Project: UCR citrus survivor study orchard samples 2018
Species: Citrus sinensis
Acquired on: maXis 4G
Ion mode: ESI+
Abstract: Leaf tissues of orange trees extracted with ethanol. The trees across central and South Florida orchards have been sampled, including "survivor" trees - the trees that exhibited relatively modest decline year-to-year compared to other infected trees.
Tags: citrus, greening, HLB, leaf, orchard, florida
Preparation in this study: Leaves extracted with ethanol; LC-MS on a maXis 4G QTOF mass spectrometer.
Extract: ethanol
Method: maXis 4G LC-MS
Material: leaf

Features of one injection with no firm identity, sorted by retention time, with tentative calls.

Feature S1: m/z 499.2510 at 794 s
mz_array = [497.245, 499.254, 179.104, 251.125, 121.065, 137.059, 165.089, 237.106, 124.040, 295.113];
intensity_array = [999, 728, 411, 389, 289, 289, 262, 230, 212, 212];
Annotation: Low-mass fragments fit 121.065 C8H9O+. Formula: undetermined. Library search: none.

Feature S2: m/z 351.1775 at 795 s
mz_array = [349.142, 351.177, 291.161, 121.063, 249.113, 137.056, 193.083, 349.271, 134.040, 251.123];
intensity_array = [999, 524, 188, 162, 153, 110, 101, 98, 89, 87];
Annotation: Tentative composition C17H28NaO6+. A better scan would help confirm this.

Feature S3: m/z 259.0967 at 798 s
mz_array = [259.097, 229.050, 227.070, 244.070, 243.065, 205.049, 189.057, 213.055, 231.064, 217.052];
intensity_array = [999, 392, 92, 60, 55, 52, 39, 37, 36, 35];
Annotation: The ion is C15H15O4+. A better scan would help confirm this.
Peak assignments: 205.049 C11H9O4+ (loss of C4H6) | 213.055 C13H9O3+ (loss of C2H6O) | 227.070 C14H11O3+ (loss of CH4O) | 229.050 C13H9O4+ (loss of C2H6) | 243.065 C14H11O4+ (loss of CH4) | 259.097 C15H15O4+ (precursor)
Possible structures for C15H14O4 [M+H]+ (probability): 5-Methoxyseselin, COc1cc2c(c3oc(=O)ccc13)C=CC(C)(C)O2 (0.09) | 4-methoxy-8,8-dimethylpyrano[2,3-f]chromen-2-one, COc1cc(=O)oc2c3c(ccc12)OC(C)(C)C=C3 (0.08) | Alloxanthoxyletin, COc1cc2oc(=O)ccc2c2c1C=CC(C)(C)O2 (0.07) | Xanthoxyletin, COc1c2c(cc3oc(=O)ccc13)OC(C)(C)C=C2 (0.04) | none of these (0.72)

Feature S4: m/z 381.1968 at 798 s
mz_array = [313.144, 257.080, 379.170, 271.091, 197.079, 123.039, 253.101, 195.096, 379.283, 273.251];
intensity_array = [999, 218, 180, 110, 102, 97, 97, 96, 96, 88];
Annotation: Formula: undetermined. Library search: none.

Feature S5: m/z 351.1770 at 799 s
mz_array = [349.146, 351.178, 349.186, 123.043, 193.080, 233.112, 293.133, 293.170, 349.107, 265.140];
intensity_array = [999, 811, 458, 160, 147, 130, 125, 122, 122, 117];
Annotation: Tentative composition C17H28NaO6+. A better scan would help confirm this. Some main peaks are unassigned, so the spectrum may be mixed.

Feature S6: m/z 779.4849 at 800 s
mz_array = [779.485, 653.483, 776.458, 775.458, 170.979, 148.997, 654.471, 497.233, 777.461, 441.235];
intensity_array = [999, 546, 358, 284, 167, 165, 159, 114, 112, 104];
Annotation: Formula: undetermined. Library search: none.

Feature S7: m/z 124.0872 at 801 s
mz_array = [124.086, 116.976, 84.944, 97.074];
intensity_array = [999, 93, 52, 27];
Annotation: Tentative composition C6H10N3+.

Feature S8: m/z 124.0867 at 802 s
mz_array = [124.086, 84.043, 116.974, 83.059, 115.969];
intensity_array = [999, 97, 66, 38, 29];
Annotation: Tentative composition C6H10N3+. A better scan would help confirm this.

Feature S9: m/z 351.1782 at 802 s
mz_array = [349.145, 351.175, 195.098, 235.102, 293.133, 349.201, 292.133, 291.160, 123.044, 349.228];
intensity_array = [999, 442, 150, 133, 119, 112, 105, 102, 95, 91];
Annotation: Tentative composition C17H28NaO6+. A better scan would help confirm this. Some main peaks are unassigned, so the spectrum may be mixed.

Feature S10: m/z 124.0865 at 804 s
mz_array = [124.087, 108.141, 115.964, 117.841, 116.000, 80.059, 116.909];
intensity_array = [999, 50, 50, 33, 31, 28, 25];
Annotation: The ion is C6H10N3+. A better scan would help confirm this.

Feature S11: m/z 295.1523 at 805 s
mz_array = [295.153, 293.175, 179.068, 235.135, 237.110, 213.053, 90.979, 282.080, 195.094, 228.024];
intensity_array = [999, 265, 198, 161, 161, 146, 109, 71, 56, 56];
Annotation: Formula: undetermined. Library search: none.

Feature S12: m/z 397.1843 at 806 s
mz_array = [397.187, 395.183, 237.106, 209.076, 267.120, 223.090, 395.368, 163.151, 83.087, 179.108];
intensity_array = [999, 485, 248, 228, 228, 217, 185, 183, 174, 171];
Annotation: Formula: undetermined. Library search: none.

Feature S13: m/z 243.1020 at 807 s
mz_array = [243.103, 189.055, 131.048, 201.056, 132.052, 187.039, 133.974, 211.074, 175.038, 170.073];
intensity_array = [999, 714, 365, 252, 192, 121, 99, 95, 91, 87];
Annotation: Precursor loses C3H6 to 201.056, C4H8 to 187.039. Formula: undetermined. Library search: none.

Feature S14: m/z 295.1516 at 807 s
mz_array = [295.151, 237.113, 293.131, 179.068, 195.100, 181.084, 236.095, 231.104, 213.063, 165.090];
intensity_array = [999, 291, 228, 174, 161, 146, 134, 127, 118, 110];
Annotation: Tentative composition C14H24NaO5+. A better scan would help confirm this.

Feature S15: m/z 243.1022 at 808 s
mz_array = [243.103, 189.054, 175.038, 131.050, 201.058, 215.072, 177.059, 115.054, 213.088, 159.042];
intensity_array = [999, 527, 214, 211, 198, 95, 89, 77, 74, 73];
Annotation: Low-mass fragments fit 115.054 C9H7+. Formula: undetermined. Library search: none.

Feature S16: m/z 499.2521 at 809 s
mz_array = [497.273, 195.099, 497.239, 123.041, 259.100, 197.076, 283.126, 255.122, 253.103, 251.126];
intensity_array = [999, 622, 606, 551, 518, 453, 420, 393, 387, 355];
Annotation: Formula: undetermined. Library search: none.

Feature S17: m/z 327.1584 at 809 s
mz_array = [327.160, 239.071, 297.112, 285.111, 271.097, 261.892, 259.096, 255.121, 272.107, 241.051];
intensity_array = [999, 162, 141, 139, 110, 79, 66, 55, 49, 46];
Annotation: The ion is C20H23O4+. A better scan would help confirm this.

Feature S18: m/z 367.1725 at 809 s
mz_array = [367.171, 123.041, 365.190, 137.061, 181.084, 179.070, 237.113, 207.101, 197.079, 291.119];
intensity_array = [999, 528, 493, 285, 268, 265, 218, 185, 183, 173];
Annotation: Tentative composition C17H28NaO7+. This spectrum alone may not be enough to confirm it.

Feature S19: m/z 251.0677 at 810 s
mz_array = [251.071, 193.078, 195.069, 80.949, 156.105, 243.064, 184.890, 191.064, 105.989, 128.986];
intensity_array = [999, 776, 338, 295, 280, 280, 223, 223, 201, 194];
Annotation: The ion is C14H12NaO3+. This ion alone may not settle the call.

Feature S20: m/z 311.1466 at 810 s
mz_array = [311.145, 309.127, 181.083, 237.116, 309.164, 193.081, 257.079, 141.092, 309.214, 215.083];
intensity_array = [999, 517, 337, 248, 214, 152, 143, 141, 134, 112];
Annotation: Tentative composition C14H24NaO6+. A better scan would help confirm this.

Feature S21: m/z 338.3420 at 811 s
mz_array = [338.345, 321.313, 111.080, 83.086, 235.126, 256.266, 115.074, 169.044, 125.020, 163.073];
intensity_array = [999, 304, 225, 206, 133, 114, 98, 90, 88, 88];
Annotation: Low-mass fragments fit 111.080 C7H11O+. Formula: undetermined. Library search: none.

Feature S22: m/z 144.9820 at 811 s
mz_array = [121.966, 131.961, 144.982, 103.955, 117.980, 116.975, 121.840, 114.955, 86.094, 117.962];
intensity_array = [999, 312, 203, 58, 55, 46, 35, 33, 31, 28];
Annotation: Likely inorganic or metal-containing ion.

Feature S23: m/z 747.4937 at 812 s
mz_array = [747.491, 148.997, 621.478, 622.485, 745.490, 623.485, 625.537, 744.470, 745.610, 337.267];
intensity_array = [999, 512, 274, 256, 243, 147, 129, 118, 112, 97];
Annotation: Likely formula C41H73O8P ([M+Na]+, ion C41H73NaO8P+).

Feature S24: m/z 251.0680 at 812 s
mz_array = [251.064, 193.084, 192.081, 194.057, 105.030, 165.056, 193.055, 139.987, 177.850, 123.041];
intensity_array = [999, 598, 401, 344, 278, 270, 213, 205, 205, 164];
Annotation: The ion is C14H12NaO3+. This ion alone may not settle the call.

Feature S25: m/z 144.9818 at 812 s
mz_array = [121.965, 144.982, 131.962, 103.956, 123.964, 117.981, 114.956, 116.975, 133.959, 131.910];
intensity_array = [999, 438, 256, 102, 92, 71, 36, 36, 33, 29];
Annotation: Likely inorganic or metal-containing ion.

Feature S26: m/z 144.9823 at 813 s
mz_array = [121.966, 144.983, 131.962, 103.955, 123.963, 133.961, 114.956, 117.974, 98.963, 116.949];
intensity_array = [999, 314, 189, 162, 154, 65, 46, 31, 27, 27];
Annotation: Likely inorganic or metal-containing ion.

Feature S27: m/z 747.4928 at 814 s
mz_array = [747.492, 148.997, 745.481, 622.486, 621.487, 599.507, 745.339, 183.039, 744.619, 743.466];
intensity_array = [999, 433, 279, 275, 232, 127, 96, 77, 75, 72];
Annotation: Likely formula C41H73O8P ([M+Na]+, ion C41H73NaO8P+).

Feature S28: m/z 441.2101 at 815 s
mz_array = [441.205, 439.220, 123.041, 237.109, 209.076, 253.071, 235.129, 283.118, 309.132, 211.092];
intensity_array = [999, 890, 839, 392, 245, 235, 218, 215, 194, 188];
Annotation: Formula: undetermined. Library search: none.

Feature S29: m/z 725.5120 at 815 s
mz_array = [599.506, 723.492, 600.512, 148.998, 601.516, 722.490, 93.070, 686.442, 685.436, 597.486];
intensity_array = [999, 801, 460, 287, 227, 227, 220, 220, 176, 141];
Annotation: The ion is C41H74O8P+.

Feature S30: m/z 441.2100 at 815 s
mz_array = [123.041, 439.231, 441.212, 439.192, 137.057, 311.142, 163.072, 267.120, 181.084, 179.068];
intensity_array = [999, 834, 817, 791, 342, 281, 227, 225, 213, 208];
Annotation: Formula: undetermined. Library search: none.

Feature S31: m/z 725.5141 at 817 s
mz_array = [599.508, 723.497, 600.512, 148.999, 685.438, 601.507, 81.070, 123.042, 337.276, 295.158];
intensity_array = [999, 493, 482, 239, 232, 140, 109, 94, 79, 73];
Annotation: The ion is C41H74O8P+. A better scan would help confirm this.

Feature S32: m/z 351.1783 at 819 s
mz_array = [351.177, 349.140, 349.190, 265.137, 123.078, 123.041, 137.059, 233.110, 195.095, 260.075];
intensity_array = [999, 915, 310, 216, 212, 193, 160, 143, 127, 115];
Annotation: Tentative composition C17H28NaO6+. This spectrum alone may not be enough to confirm it. Some main peaks are unassigned, so the spectrum may be mixed.

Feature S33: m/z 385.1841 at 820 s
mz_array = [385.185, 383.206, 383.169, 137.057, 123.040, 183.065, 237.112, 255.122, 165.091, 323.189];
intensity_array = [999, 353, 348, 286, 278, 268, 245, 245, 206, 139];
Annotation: Tentative composition C19H29O8+. A better scan would help confirm this.

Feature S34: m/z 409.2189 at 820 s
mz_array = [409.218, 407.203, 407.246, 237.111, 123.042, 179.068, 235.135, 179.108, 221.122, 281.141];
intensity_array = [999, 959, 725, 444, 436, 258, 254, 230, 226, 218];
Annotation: Tentative composition C20H34NaO7+. This spectrum alone may not be enough to confirm it.
